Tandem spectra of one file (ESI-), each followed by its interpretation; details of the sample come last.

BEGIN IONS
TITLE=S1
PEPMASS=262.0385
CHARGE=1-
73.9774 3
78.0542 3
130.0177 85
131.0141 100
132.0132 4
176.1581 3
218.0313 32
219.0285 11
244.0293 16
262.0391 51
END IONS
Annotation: Likely metal adduct ion. Confidence 0.60. Observed at 16.5 min. CE 40.

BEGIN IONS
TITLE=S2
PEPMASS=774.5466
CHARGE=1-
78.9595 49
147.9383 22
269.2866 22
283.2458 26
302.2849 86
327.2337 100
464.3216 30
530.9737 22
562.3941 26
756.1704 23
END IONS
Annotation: C45H77NO7P-; most likely C45H78NO7P as [M-H]-. No structure assigned. Observed at 16.4 min. CE 40.

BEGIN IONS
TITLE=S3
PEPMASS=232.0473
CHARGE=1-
56.9370 8
59.0141 69 C2H3O2-
74.9824 6
232.0476 100 precursor
END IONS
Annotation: Best ion formula, uncertain: C8H10NO7-. Confidence 0.75. Observed at 16.5 min. CE 40.
Chance of each structure for C8H11NO7 [M-H]-: 22% 2,3-diacetyloxy-4-amino-4-oxobutanoic acid, CC(=O)OC(C(N)=O)C(OC(C)=O)C(=O)O | 4% CC(=O)OC1COC2C(O[N+](=O)[O-])COC12 | 74% something else

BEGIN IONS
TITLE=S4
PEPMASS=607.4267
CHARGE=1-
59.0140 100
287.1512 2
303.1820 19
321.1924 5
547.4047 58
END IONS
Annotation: Tentative formulas, best first: C32H63O8S-, score 0.69. Assuming C32H63O8S-: main product ions: 547.4047 C30H59O6S-, 321.1924 C15H29O7-, 303.1820 C15H27O6-, 59.0140 C2H3O2-. Losses from the precursor: C2H4O2 to 547.4047. Observed at 16.6 min. CE 40.

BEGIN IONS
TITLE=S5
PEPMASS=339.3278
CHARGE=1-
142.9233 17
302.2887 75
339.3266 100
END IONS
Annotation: Ion formula C22H43O2-; adduct and structure open. This scan alone may not settle the call. Observed at 16.6 min. CE 40.

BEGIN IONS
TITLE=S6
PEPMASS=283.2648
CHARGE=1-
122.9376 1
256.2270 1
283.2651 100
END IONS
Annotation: Best ion formula, uncertain: C18H35O2-. This scan alone may not settle the call. Observed at 16.4 min. CE 40.

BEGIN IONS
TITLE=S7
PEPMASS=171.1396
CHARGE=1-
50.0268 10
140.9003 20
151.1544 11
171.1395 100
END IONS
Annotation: Ion formula C10H19O2-; adduct and structure open. The spectrum may be mixed. Observed at 16.3 min. CE 40.

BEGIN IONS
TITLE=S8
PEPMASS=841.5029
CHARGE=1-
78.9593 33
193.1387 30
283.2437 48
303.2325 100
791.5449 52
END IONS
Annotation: Best ion formula, uncertain: C48H74O10P-. Observed at 16.5 min. CE 40.

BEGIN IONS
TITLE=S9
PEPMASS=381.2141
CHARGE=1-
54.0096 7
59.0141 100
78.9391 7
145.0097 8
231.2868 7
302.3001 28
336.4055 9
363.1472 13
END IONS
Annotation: Tentative formulas, best first: C17H33O9-, score 0.28. Observed at 16.6 min. CE 40.

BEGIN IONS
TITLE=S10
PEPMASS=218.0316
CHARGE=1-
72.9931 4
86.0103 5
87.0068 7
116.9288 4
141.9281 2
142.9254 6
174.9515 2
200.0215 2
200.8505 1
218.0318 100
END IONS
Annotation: Likely inorganic or metal-containing ion. This scan alone may not settle the call. Confidence 0.78. Observed at 16.6 min. CE 40.

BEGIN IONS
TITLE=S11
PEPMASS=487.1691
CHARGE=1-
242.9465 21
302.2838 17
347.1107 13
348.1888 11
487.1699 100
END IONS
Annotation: Best ion formula, uncertain: C28H24FN2O5-. Observed at 16.6 min. CE 40.

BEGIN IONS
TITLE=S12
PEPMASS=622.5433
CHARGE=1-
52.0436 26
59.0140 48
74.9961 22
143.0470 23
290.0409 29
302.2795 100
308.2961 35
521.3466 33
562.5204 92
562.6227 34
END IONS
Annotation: Best ion formula, uncertain: C38H72NO5-. Much of the strong signal is not assigned to this ion. Observed at 16.6 min. CE 40.

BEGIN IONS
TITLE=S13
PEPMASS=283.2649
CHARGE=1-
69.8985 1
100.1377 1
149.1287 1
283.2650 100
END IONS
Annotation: Best ion formula, uncertain: C18H35O2-. May be an in-source fragment. Observed at 16.5 min. CE 40.

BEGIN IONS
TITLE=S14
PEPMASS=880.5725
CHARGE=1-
78.9592 50 O3P-
177.9864 32
189.2421 30
255.2331 100 C16H31O2-
327.2331 34 C22H31O2-
341.2492 32 C23H33O2-
491.0264 32
END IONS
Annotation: Best ion formula, uncertain: C48H83NO11P-. This scan alone may not settle the call. Confidence 0.73. Observed at 16.4 min. CE 40.

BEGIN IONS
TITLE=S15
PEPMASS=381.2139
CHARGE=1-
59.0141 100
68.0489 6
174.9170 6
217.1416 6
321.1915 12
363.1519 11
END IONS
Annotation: Tentative formulas, best first: C17H33O9-, score 0.41. Losses from the precursor: C2H4O2 to 321.1915. Observed at 16.4 min. CE 40.

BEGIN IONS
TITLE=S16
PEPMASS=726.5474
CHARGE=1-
78.9591 12 O3P-
281.2495 100 C18H33O2-
282.2538 10
302.3039 16
309.0155 8
END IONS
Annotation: C41H77NO7P-; most likely C41H78NO7P as [M-H]-. No structure assigned. This scan alone may not settle the call. Confidence 0.75. Observed at 16.5 min. CE 40.

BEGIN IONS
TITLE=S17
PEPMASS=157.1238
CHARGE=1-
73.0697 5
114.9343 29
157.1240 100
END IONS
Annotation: Ion formula C9H17O2-; adduct and structure open. This scan alone may not settle the call. Observed at 16.5 min. CE 40.

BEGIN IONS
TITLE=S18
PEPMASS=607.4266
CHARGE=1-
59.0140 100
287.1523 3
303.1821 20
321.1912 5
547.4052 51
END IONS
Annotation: Losses from the precursor: C2H4O2 to 547.4052. Observed at 16.4 min. CE 40.

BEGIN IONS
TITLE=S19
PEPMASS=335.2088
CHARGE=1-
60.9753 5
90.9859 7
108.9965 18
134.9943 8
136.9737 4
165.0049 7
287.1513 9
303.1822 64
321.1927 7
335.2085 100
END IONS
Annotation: Tentative formulas, best first: C16H31O7-, score 0.88. If right, neutral C16H32O7, [M-H]-. Assuming C16H31O7-: assigned ions: 321.1927 C15H29O7-, 303.1822 C15H27O6-, 287.1513 C14H23O6-, 165.0049 C4H5O7-, 136.9737 C2HO7-, 134.9943 C3H3O6-. Losses from the precursor: CH4O to 303.1822. Observed at 16.5 min. CE 40.

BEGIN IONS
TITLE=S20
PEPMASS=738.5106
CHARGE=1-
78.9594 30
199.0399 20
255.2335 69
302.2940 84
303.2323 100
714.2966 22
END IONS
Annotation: Ion formula C41H73NO8P-; adduct and structure open. This scan alone may not settle the call. Observed at 16.5 min. CE 40.

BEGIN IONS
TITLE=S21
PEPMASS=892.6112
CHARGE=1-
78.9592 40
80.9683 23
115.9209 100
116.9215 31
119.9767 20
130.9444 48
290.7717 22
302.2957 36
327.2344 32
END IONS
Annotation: Best ion formula, uncertain: C50H87NO10P-. This scan alone may not settle the call. Much of the strong signal is not assigned to this ion. Observed at 16.4 min. CE 40.

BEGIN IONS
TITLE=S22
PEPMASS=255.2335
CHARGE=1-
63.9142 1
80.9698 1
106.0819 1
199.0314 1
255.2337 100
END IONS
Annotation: Best ion formula, uncertain: C16H31O2-. May be an in-source fragment. Observed at 16.5 min. CE 40.

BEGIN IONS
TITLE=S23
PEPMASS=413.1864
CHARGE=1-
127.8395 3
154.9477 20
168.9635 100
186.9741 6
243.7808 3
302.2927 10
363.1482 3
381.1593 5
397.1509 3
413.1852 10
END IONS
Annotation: Tentative formulas, best first: C17H33O9S-, score 0.17. Observed at 16.4 min. CE 40.

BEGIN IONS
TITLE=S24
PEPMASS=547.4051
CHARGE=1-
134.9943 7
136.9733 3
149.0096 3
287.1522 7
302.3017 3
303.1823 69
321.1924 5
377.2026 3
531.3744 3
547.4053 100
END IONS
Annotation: Tentative formulas, best first: C30H59O6S-, score 0.34. Observed at 16.4 min. CE 40.

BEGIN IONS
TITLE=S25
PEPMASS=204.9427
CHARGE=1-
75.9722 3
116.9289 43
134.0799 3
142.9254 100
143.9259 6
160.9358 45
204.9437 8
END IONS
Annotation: Likely inorganic or metal-containing ion. Confidence 0.80. The spectrum may be mixed. Observed at 16.5 min. CE 40.

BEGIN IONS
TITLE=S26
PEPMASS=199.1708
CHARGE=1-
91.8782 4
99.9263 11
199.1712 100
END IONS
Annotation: Ion formula C12H23O2-; adduct and structure open. This scan alone may not settle the call. Observed at 16.6 min. CE 40.

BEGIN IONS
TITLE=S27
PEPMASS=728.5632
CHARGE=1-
72.9747 14
78.9593 21 O3P-
92.0338 11
255.2335 24 C16H31O2-
281.2500 100 C18H33O2-
389.8090 13
450.6811 12
543.3495 12
728.5565 21 precursor
END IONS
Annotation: C41H79NO7P-; most likely C41H80NO7P as [M-H]-. No structure assigned. Confidence 0.87. Observed at 16.5 min. CE 40.

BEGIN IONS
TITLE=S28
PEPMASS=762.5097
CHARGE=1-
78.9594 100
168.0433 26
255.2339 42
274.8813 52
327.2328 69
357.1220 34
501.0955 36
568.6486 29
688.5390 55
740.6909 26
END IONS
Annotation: Tentatively the lipid PE 38:6 (C43H74NO8P, [M-H]-). Much of the strong signal is not assigned to this ion. Observed at 16.4 min. CE 40.

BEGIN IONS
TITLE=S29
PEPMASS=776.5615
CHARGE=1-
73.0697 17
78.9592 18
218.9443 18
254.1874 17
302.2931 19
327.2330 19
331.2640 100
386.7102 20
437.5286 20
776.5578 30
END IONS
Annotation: Best ion formula, uncertain: C45H79NO7P-. Observed at 16.6 min. CE 40.

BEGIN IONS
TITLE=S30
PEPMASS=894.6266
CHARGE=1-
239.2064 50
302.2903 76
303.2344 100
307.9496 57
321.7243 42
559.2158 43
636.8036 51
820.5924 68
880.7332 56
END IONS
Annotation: Best ion formula, uncertain: C50H89NO10P-. Much of the strong signal is not assigned to this ion. Observed at 16.6 min. CE 40.

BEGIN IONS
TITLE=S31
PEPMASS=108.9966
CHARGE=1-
60.9754 7 CHOS- (CH4O2 lost)
76.9703 100 CHO2S- (CH4O lost)
90.9864 5 C2H3O2S- (H2O lost)
94.9809 28 CH3O3S- (CH2 lost)
108.9968 36 precursor
END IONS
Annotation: C2H5O3S-; most likely C2H6O3S as [M-H]-. No structure assigned. This scan alone may not settle the call. Confidence 0.81. Observed at 16.6 min. CE 40.
Chance of each structure for C2H6O3S [M-H]-: 18% C=S(=O)(O)OC | 4% Methyl methanesulfonate, COS(C)(=O)=O | 78% something else

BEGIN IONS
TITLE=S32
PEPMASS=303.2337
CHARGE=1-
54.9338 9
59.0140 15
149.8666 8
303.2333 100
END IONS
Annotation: Ion formula C20H31O2-; adduct and structure open. May be an in-source fragment. Observed at 16.6 min. CE 40.

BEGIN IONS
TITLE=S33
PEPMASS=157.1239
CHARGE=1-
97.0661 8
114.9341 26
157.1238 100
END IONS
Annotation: C9H17O2-; most likely C9H18O2 as [M-H]-. No structure assigned. Observed at 16.4 min. CE 40.

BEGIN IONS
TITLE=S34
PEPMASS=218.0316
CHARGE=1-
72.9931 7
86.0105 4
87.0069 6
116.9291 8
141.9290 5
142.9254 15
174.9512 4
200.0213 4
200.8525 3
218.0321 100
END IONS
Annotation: Likely inorganic or metal-containing ion. This scan alone may not settle the call. Confidence 0.78. Observed at 16.4 min. CE 40.

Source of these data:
Sample origin: Mus musculus
Instrument: Thermo Q Exactive HF hybrid Orbitrap
Genotype: Shank3b knockout
Material: anterior cingulate cortex
Run details: chromatography: Reversed phase; Thermo Hypersil GOLD aQ (100 x 2.1mm,1.9um); sample source: Anterior Cingulate Cortex; treatment: KO
Data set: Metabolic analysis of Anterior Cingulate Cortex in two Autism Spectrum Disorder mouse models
